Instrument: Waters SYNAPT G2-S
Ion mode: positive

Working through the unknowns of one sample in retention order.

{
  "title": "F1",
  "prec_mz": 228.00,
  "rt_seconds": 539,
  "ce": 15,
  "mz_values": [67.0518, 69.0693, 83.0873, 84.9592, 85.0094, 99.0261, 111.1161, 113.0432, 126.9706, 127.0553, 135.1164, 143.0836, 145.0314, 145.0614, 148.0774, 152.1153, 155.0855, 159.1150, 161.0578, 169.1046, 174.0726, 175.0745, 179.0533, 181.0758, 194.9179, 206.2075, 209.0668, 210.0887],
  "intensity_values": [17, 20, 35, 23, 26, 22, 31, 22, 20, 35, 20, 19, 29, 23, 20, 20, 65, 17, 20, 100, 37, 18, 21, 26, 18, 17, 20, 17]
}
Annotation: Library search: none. Formula: undetermined.

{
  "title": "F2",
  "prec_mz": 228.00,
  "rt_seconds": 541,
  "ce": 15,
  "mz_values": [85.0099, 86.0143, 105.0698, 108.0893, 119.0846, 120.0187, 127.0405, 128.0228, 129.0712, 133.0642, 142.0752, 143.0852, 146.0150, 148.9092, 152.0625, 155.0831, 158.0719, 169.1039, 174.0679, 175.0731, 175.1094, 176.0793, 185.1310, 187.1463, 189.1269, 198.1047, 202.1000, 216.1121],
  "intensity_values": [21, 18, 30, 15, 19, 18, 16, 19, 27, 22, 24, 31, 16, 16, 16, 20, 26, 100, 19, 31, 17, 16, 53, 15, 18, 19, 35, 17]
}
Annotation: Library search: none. Formula: undetermined.

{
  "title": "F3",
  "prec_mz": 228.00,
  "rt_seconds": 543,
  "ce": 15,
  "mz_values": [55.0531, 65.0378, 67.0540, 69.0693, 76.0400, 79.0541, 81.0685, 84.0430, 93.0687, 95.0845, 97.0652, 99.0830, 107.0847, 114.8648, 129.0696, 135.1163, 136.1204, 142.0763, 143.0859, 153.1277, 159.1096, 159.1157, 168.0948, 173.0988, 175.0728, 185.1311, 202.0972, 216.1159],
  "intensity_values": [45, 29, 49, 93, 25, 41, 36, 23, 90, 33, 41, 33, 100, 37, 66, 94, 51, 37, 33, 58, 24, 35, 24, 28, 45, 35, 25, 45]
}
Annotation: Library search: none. Formula: undetermined.

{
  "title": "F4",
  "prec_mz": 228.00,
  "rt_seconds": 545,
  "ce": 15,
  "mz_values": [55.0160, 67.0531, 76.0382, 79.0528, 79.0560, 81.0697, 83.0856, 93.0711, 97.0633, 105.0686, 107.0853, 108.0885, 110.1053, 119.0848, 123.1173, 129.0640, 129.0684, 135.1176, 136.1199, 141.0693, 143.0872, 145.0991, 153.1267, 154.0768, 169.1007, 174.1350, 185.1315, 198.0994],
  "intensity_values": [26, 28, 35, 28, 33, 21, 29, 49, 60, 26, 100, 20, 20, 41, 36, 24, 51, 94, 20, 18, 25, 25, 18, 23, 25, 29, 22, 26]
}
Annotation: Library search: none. Formula: undetermined. Low-mass fragments fit 76.0382 C2H6NO2+.

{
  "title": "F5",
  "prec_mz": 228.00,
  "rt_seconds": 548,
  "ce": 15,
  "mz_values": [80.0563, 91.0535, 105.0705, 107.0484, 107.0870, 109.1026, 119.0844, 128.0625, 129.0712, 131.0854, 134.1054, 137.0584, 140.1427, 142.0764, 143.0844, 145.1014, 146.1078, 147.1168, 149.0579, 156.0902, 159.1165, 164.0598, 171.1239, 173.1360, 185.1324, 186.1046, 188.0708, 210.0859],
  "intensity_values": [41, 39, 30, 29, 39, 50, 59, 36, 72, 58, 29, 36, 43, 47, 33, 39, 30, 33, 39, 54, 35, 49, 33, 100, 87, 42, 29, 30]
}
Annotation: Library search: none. Formula: undetermined.

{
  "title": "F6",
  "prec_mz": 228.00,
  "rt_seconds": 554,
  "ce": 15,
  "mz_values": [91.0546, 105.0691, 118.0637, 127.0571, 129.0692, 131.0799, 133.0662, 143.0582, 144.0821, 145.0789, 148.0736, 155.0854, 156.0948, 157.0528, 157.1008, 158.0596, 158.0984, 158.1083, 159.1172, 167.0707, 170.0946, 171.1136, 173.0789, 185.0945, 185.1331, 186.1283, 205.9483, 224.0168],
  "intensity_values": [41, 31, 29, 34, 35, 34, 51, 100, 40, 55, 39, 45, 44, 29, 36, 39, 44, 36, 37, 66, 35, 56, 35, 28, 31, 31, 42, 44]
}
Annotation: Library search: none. Formula: undetermined.

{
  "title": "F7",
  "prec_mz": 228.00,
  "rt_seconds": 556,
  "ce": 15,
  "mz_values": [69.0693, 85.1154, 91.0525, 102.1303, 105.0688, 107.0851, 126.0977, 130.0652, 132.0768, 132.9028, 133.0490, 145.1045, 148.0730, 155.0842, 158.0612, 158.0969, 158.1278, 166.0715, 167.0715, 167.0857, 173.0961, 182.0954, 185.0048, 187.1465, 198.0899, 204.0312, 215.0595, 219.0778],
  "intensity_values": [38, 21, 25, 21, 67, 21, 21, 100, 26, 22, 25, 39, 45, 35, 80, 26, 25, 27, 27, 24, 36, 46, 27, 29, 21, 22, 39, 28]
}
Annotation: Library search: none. Formula: undetermined.

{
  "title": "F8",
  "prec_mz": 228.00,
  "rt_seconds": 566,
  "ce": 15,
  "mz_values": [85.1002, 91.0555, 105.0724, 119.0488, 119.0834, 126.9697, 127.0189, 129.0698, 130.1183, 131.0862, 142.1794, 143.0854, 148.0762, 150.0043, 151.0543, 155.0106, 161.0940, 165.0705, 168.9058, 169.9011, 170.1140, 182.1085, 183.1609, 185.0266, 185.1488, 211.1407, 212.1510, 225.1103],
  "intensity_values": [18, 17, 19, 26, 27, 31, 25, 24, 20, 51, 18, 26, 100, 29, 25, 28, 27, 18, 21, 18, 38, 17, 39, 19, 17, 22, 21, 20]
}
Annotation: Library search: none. Formula: undetermined.

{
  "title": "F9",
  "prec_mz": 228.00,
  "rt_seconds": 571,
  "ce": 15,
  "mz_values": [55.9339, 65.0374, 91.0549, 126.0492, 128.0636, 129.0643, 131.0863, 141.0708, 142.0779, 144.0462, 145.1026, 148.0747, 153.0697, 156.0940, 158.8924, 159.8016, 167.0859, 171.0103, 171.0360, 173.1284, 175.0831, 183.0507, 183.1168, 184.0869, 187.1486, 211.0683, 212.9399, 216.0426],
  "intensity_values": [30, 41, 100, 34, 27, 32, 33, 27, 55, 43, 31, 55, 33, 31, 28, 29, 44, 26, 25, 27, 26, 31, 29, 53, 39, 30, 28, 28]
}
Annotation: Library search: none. Formula: undetermined.

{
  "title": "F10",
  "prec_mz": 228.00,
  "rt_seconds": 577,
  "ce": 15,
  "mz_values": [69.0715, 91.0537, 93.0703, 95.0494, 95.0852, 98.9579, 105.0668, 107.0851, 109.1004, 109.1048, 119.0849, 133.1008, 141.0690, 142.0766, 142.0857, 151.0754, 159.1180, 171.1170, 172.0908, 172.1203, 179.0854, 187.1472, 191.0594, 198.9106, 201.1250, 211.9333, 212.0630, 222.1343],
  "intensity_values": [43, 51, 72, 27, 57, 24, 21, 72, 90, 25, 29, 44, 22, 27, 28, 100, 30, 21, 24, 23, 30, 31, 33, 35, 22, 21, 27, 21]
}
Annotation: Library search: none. Formula: undetermined.

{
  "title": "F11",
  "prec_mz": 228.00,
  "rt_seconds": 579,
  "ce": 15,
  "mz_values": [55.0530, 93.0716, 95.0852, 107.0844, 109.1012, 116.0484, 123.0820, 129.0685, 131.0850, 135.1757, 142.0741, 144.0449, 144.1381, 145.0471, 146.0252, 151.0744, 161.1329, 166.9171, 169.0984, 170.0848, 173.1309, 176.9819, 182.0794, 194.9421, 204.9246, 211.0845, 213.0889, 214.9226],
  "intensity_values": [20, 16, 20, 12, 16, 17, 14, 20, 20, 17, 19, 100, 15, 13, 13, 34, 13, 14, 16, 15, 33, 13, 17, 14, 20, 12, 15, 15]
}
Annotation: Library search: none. Formula: undetermined.

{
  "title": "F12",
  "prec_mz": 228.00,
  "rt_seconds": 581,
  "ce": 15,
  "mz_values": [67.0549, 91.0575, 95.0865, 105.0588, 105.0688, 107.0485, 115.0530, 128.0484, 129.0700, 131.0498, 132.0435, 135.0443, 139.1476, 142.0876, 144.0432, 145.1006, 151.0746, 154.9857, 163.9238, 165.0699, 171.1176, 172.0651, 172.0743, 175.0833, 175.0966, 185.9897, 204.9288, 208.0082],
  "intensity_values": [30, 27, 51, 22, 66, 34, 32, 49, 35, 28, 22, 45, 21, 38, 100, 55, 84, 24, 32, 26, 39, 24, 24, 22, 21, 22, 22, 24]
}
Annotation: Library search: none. Formula: undetermined.

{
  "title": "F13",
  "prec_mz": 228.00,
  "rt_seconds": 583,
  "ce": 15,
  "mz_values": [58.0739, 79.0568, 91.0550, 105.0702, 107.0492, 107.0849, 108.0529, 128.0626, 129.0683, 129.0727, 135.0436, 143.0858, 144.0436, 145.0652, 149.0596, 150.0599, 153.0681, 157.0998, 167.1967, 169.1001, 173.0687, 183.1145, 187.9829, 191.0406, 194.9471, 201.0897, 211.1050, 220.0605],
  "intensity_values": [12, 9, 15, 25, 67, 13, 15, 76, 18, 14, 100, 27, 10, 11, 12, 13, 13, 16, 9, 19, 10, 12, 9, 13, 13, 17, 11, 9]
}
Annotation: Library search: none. Formula: undetermined.

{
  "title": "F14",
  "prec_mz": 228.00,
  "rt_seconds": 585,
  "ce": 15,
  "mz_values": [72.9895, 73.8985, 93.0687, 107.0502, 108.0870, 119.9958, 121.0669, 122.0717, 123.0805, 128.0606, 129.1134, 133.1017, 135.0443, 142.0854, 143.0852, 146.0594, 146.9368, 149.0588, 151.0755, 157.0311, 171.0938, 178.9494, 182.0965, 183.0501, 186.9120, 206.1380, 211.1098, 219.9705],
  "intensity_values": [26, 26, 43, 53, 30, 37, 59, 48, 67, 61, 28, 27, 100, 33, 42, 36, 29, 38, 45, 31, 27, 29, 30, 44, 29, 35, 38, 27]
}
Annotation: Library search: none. Formula: undetermined.

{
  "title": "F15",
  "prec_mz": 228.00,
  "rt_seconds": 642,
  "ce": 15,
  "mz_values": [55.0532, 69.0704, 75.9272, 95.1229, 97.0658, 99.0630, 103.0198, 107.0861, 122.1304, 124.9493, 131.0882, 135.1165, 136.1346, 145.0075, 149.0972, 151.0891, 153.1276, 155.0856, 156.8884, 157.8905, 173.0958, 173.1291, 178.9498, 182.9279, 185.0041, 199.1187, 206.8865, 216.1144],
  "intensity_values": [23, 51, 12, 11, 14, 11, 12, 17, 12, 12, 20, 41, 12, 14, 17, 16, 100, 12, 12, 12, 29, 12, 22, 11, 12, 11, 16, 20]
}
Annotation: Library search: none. Formula: undetermined.

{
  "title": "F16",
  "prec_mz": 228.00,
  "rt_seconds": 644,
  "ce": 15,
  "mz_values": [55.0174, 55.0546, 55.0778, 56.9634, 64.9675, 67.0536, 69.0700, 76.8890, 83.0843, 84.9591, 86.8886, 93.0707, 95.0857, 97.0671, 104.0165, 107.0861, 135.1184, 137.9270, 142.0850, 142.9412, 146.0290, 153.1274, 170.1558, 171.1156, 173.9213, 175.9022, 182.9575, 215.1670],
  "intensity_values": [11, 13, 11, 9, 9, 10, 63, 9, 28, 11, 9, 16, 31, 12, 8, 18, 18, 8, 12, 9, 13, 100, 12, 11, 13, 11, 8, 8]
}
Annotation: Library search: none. Formula: undetermined.

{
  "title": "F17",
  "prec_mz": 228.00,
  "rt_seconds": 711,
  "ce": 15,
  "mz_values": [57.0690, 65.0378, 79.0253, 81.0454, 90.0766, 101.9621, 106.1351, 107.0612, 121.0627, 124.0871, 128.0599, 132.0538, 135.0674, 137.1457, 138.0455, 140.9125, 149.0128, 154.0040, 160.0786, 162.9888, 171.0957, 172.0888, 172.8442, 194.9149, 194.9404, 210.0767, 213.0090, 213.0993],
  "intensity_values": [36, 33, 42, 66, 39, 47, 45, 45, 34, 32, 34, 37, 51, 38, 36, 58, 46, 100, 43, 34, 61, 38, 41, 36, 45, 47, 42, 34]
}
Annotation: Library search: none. Formula: undetermined.

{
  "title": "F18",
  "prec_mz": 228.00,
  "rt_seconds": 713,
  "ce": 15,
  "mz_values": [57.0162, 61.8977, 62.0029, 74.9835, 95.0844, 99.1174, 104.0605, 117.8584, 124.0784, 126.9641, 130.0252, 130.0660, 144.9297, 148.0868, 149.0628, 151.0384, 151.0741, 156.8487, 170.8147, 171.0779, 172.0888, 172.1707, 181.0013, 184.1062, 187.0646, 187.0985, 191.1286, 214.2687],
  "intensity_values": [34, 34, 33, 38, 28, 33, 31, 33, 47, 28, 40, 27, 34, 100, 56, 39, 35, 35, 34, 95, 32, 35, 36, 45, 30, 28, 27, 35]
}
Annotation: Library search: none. Formula: undetermined.

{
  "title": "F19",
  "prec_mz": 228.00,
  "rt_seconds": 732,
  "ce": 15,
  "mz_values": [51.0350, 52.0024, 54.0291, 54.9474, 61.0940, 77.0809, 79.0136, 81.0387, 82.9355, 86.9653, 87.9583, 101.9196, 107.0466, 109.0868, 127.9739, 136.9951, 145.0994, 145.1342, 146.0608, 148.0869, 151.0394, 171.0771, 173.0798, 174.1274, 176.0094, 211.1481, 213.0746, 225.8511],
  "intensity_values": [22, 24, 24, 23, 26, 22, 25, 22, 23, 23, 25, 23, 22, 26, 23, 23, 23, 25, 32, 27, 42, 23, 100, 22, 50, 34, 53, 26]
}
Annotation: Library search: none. Formula: undetermined.
